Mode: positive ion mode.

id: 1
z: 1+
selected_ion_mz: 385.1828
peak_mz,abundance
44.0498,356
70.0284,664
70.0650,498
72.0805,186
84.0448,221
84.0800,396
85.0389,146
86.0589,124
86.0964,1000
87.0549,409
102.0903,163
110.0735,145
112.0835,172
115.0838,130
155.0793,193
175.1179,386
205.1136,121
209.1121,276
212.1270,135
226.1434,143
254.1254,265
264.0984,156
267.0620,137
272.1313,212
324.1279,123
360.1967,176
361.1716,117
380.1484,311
Small ions: 87.0549 C3H7N2O+, 86.0964 C5H12N+, 85.0389 C3H5N2O+, 84.0800 C5H10N+, 84.0448 C4H6NO+, 72.0805 C4H10N+, 70.0650 C4H8N+, 70.0284 C3H4NO+, 44.0498 C2H6N+. Often a marker: 86.0964 (leucine or isoleucine immonium), 84.0800 (lysine or pipecolate immonium), 84.0448 (glutamate or glutamine fragment); isomers are possible.

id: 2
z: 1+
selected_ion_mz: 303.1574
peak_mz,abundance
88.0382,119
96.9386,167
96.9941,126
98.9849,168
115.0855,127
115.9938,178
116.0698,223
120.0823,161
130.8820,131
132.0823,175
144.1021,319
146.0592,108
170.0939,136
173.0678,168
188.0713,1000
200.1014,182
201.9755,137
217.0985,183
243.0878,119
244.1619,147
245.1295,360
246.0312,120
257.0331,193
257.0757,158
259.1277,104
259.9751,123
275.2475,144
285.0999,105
Small ions: 144.1021 C7H14NO2+, 116.0698 C5H10NO2+.

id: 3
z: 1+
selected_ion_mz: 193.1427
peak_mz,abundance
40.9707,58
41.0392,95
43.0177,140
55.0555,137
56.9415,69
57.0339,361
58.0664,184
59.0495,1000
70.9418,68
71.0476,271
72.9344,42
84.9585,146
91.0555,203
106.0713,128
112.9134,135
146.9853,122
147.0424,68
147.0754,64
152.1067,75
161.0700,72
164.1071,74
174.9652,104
Likely formula C9H20O4 ([M+H]+, ion C9H21O4+).
Fragment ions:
  41.0392: C3H5+
  43.0177: C2H3O+
  57.0339: C3H5O+
  59.0495: C3H7O+

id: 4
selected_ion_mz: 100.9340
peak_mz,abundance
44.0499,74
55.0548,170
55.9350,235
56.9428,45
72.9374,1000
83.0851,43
No confident match or formula.

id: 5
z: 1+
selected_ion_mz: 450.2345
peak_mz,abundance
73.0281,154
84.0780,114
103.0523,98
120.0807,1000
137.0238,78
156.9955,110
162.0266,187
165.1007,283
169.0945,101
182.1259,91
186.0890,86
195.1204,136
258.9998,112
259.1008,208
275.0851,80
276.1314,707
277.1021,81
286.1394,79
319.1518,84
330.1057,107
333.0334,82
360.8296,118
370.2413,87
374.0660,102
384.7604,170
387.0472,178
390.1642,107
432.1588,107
Small ions: 120.0807 C8H10N+, 73.0281 C3H5O2+. Often a marker: 120.0807 (phenylalanine immonium); isomers are possible.

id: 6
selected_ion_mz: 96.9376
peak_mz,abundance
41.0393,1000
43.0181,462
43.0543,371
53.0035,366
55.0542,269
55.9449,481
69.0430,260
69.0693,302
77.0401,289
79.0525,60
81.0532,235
Unknown.

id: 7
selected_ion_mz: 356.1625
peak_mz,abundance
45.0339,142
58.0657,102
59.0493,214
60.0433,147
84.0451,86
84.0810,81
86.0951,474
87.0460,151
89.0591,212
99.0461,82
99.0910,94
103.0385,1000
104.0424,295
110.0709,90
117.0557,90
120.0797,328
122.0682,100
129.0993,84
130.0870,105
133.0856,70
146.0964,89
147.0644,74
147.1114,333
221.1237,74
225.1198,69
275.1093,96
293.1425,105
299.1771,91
Small ions: 146.0964 C10H12N+, 110.0709 C5H8N3+, 103.0385 C4H7O3+, 99.0910 C5H11N2+, 89.0591 C4H9O2+, 84.0810 C5H10N+, 84.0451 C4H6NO+, 59.0493 C3H7O+, 58.0657 C3H8N+, 45.0339 C2H5O+. Often a marker: 89.0591 (polyethylene glycol unit); isomers are possible.

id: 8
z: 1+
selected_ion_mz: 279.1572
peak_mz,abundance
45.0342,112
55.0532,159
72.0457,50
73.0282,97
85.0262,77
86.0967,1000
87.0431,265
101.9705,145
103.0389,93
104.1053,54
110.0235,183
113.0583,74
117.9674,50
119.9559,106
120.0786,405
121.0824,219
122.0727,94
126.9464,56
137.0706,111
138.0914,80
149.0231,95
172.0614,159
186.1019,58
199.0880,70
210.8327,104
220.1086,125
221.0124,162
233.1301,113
Small ions: 103.0389 C4H7O3+, 87.0431 C4H7O2+, 86.0967 C5H12N+, 73.0282 C3H5O2+, 45.0342 C2H5O+. Often a marker: 86.0967 (leucine or isoleucine immonium); isomers are possible.

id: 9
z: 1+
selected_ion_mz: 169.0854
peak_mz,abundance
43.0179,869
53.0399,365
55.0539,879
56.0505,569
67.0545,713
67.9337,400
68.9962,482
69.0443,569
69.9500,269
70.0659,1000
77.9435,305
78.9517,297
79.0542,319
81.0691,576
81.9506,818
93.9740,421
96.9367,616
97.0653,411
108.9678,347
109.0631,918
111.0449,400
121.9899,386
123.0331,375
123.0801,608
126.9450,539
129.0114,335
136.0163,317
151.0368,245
Losses from the precursor: CH2O2 to 123.0801. Small ions: 97.0653 C6H9O+, 81.0691 C6H9+, 79.0542 C6H7+, 67.0545 C5H7+, 55.0539 C4H7+, 43.0179 C2H3O+.

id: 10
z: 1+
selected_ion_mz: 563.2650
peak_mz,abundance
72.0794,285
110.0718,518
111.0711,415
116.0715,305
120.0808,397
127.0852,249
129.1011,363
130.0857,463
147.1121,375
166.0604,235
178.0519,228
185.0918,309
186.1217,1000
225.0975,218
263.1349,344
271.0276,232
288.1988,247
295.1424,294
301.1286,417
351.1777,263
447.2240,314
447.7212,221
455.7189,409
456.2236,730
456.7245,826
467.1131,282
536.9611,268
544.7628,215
Small ions: 147.1121 C6H15N2O2+, 120.0808 C8H10N+. Often a marker: 120.0808 (phenylalanine immonium); isomers are possible.

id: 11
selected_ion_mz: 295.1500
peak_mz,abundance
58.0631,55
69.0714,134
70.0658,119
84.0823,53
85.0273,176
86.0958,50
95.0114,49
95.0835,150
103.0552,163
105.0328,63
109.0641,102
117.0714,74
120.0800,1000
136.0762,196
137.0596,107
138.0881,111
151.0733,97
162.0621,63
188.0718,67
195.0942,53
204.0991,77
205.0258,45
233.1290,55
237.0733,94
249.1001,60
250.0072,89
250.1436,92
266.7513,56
Small ions: 86.0958 C5H12N+, 70.0658 C4H8N+.

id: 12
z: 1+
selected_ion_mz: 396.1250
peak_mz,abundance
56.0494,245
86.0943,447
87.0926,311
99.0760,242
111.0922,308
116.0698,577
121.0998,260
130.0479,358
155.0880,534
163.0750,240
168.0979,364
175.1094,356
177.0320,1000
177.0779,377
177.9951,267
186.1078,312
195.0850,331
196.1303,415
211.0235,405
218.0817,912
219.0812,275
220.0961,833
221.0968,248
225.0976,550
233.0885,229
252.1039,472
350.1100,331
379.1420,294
Small ions: 116.0698 C5H10NO2+, 111.0922 C6H11N2+, 56.0494 C3H6N+.

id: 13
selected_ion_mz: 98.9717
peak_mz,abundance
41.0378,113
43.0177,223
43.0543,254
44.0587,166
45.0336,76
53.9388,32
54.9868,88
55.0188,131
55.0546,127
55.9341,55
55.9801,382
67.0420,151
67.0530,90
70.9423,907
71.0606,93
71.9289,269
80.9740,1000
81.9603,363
Unassigned.

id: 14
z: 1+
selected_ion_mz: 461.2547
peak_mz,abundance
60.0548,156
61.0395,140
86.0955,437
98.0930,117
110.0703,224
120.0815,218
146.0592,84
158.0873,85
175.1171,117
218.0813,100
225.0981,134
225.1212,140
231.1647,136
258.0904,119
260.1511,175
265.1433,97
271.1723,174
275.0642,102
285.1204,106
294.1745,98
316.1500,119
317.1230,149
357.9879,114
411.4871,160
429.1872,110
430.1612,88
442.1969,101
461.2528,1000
Small ions: 120.0815 C8H10N+, 110.0703 C5H8N3+, 86.0955 C5H12N+. Often a marker: 120.0815 (phenylalanine immonium), 110.0703 (histidine immonium), 86.0955 (leucine or isoleucine immonium); isomers are possible.

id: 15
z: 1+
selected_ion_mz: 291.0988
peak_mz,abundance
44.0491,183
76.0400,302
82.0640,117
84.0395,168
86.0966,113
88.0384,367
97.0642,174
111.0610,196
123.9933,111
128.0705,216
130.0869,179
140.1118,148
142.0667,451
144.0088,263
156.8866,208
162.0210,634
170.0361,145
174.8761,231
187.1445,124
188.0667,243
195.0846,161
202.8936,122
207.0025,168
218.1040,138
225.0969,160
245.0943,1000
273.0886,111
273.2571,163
Losses from the precursor: H2O to 273.0886, CH2O2 to 245.0943. Small ions: 128.0705 C6H10NO2+, 88.0384 C3H6NO2+, 86.0966 C5H12N+, 76.0400 C2H6NO2+, 44.0491 C2H6N+.

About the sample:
Organism or sample type: Homo sapiens
Acquired on: 6545 Q-TOF LC/MS
Project: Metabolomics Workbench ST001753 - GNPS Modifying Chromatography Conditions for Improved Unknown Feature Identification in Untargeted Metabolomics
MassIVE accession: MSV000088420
